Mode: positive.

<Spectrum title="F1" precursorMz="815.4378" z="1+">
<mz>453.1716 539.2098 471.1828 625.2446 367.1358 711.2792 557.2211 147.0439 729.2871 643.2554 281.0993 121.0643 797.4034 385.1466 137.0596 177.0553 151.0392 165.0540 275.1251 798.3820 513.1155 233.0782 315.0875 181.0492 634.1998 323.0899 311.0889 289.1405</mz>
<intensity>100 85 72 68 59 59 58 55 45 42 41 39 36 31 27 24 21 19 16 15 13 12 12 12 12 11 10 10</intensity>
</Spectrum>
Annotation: Low-mass fragments fit 137.0596 C8H9O2+, 121.0643 C8H9O+. No formula scored well. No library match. tR 140 s.

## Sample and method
Source given for the study: soil microbial community
Acquired on: LTQ Orbitrap Velos Pro
Time: 20 min after wet-up
Material: arid grassland soil
Method: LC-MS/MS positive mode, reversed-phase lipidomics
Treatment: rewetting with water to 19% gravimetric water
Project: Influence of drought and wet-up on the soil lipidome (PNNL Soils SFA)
Tags: soil lipidomics, drought, wet-up
MassIVE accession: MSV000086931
